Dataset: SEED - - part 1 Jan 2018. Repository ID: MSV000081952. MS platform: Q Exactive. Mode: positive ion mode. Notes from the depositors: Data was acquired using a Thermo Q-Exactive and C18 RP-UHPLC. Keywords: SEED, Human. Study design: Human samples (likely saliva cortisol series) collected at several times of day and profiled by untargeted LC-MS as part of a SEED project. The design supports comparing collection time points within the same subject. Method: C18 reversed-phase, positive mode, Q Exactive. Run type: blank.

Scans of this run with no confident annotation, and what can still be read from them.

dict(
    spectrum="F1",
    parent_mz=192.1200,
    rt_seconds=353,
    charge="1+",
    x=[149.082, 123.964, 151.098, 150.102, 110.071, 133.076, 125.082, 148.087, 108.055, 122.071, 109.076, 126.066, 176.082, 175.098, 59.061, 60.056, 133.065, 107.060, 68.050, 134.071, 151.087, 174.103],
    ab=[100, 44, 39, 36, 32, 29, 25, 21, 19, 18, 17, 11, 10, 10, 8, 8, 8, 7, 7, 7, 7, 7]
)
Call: By mass alone: 125.082 C5H9N4+, 110.071 C5H8N3+, 109.076 C6H9N2+. No confident formula. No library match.

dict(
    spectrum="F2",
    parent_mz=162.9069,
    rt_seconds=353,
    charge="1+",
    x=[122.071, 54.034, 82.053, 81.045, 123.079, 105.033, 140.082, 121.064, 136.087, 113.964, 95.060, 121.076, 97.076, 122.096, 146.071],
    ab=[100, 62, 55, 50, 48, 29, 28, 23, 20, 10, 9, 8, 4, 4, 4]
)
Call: No confident formula. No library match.

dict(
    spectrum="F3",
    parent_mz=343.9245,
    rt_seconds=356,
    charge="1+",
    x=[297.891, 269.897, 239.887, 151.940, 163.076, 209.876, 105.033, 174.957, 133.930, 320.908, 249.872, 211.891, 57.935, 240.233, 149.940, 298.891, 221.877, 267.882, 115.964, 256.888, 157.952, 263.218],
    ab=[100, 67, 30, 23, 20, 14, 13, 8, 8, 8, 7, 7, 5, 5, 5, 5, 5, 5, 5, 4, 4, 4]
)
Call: Likely inorganic or metal-containing ion. (p = 0.80)

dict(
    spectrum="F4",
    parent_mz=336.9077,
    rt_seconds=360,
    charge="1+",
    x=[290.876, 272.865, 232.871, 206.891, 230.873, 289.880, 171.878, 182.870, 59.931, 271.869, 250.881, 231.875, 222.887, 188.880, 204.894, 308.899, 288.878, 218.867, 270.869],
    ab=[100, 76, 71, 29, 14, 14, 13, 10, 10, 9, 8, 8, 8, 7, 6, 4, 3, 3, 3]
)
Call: Likely inorganic or metal-containing ion. (p = 0.80)

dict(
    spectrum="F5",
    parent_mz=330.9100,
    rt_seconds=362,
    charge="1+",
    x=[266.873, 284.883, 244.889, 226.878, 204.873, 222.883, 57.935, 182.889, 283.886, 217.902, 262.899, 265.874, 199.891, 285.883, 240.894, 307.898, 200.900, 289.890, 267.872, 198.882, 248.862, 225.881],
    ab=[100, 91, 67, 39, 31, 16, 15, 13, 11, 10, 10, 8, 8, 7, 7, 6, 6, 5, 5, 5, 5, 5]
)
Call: Likely inorganic or metal-containing ion. (p = 0.80)

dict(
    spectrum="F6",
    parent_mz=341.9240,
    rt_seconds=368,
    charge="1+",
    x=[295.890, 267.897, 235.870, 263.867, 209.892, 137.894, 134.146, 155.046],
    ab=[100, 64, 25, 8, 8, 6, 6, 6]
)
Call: Likely inorganic or metal-containing ion. (p = 0.80)

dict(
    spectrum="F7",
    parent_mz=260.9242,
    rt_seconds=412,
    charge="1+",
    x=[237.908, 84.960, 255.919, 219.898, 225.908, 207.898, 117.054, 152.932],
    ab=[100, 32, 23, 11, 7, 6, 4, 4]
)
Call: Likely inorganic or metal-containing ion. (p = 0.80)

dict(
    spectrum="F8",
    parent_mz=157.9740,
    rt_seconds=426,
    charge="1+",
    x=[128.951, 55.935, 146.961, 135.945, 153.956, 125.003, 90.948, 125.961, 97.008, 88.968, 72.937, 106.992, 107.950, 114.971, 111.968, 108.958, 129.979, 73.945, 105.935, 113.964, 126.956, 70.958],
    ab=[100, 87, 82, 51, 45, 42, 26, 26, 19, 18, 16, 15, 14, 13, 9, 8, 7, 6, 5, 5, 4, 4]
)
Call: Likely inorganic or metal-containing ion. (p = 0.80)

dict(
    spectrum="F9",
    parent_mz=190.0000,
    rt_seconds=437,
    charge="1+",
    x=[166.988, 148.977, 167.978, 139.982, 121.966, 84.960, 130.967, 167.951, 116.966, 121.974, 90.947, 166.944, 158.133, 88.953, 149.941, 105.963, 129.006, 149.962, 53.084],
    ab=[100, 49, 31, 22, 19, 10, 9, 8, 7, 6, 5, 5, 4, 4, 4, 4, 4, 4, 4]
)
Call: Likely inorganic or metal-containing ion. (p = 0.80)

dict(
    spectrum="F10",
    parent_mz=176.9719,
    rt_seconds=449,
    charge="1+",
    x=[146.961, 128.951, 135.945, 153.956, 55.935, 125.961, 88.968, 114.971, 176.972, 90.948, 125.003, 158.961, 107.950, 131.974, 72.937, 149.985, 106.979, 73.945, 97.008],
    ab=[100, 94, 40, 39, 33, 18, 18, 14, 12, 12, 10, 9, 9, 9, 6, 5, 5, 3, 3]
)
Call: Likely inorganic or metal-containing ion. (p = 0.80)

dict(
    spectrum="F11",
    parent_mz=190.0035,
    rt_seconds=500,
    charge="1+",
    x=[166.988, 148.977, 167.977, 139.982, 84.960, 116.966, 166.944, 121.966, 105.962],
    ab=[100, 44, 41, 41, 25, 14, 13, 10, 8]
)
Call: Likely inorganic or metal-containing ion. (p = 0.80)

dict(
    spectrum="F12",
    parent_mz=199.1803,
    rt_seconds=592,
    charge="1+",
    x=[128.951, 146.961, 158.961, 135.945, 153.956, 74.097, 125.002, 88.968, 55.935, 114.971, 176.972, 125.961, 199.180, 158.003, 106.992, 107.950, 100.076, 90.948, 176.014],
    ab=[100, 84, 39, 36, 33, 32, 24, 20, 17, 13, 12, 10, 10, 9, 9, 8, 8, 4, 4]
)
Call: Ion formula probably C11H23N2O+. The call may need more than this one scan. Much of the strong signal is not assigned to this ion.

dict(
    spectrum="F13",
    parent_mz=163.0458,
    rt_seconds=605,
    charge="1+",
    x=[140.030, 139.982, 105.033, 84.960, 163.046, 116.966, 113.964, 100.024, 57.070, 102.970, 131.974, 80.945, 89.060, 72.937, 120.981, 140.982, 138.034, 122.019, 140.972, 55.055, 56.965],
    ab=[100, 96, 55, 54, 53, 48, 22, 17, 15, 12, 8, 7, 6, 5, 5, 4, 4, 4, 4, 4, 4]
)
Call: By mass alone: 89.060 C4H9O2+. No confident formula. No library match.

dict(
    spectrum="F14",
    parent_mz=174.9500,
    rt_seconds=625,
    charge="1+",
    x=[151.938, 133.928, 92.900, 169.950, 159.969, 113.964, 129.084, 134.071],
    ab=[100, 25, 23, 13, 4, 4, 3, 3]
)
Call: Likely inorganic or metal-containing ion. (p = 0.80)

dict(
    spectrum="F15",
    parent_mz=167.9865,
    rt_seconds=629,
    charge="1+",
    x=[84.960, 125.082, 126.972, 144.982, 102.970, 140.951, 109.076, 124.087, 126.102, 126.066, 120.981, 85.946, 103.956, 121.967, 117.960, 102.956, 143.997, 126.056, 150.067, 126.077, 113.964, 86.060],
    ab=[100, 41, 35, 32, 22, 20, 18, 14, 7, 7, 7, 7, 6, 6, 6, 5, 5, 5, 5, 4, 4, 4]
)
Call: Likely inorganic or metal-containing ion. (p = 0.80)

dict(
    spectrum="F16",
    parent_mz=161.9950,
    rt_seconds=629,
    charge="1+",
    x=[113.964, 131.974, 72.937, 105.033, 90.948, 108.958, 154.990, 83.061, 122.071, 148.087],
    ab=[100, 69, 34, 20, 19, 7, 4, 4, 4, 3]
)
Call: Likely inorganic or metal-containing ion. (p = 0.80)
